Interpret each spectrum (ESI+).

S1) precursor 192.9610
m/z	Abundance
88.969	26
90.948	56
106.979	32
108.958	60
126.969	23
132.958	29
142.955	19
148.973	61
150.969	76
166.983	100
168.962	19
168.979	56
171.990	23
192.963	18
Likely inorganic or metal-containing ion. (p = 0.80). Observed at 4.8 min.

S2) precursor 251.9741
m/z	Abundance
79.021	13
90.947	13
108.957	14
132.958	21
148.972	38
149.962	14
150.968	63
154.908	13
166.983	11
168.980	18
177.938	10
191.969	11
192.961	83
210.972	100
Likely inorganic or metal-containing ion. (p = 0.80). Observed at 4.9 min.

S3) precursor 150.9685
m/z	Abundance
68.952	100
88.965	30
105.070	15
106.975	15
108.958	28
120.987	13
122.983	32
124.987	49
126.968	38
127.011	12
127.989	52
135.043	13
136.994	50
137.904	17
Likely inorganic or metal-containing ion. (p = 0.65). Observed at 5.0 min.

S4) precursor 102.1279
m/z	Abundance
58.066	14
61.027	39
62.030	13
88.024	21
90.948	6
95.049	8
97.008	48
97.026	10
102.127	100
Tentative composition C6H16N+. Observed at 5.0 min.

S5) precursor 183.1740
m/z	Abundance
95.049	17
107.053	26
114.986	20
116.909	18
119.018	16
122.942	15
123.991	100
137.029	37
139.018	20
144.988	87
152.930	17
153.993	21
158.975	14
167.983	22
Tentative composition C12H23O+. Another ion of the same compound would help confirm this. Some main peaks are unassigned, so the spectrum may be mixed. Observed at 5.1 min.

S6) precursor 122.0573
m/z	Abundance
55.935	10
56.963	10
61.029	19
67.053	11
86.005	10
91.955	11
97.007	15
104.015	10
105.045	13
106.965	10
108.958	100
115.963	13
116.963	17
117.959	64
Fragments with one fitting formula: 61.029 C2H5O2+. Observed at 5.1 min.

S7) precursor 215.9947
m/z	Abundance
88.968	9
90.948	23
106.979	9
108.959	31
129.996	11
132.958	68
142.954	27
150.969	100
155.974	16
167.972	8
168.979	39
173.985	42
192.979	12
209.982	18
Likely inorganic or metal-containing ion. (p = 0.80). Observed at 5.1 min.

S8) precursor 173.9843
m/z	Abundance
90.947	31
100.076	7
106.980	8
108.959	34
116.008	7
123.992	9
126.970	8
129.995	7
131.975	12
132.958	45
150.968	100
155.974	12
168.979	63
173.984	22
Likely inorganic or metal-containing ion. (p = 0.80). Observed at 5.1 min.

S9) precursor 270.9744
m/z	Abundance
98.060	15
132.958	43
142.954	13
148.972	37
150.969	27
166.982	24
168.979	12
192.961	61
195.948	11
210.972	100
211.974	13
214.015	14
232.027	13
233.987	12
Likely inorganic or metal-containing ion. (p = 0.80). Observed at 5.1 min.

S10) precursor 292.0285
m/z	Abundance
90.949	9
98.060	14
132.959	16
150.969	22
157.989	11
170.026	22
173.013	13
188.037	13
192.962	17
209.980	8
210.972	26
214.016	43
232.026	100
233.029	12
Likely iron adduct ion: FeC9H18NO4S+. (p = 0.90). Observed at 5.1 min.

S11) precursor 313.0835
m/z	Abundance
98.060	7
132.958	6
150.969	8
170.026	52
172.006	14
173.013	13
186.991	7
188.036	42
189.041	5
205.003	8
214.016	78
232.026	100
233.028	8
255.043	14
Likely iron adduct ion: FeC12H21N2O4+. (p = 0.70). Observed at 5.2 min.

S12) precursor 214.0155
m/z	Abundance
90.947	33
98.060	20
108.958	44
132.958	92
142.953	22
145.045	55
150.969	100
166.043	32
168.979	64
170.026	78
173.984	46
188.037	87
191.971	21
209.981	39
Likely inorganic or metal-containing ion. (p = 0.80). Observed at 5.2 min.

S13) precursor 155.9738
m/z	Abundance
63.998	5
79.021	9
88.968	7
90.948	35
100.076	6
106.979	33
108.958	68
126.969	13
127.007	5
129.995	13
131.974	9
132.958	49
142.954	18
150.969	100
Likely inorganic or metal-containing ion. (p = 0.80). Observed at 5.2 min.

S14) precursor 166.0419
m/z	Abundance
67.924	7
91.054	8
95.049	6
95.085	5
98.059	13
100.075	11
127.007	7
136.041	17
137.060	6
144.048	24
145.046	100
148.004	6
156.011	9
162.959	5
Fragments with one fitting formula: 91.054 C7H7+. Observed at 5.2 min.

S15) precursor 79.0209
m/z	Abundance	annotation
44.979	52	CHS+ loss of CH6O
45.979	9
45.988	11
46.995	100	CH3S+ loss of CH4O
48.985	8
55.934	7
56.935	5
61.010	19	C2H5S+ loss of H2O
62.018	8
63.998	100
65.994	5
68.952	15
79.021	43	C2H7OS+ precursor
Ion formula C2H7OS+; adduct and structure open. Likely class: Sulfoxides. (p = 0.93). Observed at 5.3 min.

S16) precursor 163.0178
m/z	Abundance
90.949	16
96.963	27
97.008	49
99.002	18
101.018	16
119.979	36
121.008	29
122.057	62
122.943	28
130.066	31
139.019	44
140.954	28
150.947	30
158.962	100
Precursor loses C2H2O to 121.008, CH2O2 + H2O to 99.002. Observed at 5.3 min.

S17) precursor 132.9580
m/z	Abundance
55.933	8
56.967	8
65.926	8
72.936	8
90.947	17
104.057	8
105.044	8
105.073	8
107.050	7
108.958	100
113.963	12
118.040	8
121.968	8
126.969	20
Likely inorganic or metal-containing ion. (p = 0.65). Observed at 5.4 min.

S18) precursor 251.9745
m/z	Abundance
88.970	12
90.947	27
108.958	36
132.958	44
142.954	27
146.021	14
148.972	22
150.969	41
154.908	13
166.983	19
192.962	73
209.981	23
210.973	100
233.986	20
Likely inorganic or metal-containing ion. (p = 0.80). Observed at 5.4 min.

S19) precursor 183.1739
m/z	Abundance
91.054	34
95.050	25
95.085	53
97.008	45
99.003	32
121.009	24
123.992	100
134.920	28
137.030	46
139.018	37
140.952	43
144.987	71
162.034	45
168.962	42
Tentative composition C12H23O+. This spectrum alone may not be enough to confirm it. Some main peaks are unassigned, so the spectrum may be mixed. Observed at 5.5 min.

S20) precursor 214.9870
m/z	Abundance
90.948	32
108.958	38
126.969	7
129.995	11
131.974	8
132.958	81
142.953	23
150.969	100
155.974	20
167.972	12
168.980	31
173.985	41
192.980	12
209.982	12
Likely inorganic or metal-containing ion. (p = 0.80). Observed at 5.5 min.

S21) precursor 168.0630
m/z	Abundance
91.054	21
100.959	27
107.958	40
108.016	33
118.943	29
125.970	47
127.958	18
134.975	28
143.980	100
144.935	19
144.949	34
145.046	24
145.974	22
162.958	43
Unassigned. Observed at 5.6 min.

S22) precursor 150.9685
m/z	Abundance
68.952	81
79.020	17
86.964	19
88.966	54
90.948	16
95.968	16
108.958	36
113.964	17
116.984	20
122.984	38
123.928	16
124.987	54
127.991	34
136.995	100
Likely inorganic or metal-containing ion. (p = 0.65). Observed at 5.6 min.

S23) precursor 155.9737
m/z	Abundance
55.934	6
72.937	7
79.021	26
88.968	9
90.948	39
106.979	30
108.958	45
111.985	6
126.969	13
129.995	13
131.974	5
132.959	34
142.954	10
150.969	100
Likely inorganic or metal-containing ion. (p = 0.80). Observed at 5.6 min.

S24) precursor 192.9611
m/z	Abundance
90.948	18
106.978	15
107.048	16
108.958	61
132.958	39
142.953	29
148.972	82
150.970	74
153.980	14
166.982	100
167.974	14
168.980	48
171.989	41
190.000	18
Likely inorganic or metal-containing ion. (p = 0.80). Observed at 5.6 min.

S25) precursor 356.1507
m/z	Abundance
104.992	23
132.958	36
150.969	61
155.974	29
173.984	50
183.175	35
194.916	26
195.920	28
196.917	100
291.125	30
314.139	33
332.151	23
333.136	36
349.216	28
Likely iron adduct ion: FeC16H30NO4+. (p = 0.85). Observed at 5.6 min.

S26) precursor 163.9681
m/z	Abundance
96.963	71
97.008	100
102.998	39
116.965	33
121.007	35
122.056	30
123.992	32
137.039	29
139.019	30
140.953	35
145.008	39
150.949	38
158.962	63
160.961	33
Not annotated. Observed at 5.6 min.

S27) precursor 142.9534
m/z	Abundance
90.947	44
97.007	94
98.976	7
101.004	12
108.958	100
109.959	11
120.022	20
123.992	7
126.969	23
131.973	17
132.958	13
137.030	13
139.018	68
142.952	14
Likely iron adduct ion: FeC2H3N2O2+. (p = 0.97). Observed at 5.6 min.

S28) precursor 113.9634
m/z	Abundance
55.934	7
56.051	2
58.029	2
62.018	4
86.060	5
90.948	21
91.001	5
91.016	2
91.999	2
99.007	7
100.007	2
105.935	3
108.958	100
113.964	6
Likely inorganic or metal-containing ion. (p = 0.80). Observed at 5.7 min.

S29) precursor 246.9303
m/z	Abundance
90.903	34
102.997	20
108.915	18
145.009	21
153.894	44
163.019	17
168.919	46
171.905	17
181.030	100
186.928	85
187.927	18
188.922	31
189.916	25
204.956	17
Likely inorganic or metal-containing ion. (p = 0.80). Observed at 5.7 min.

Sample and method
Species: Stereospermum acuminatissimum
Study design: Dereplication of iridoid-type compounds in an extract of Stereospermum acuminatissimum using GNPS molecular networking.
Project: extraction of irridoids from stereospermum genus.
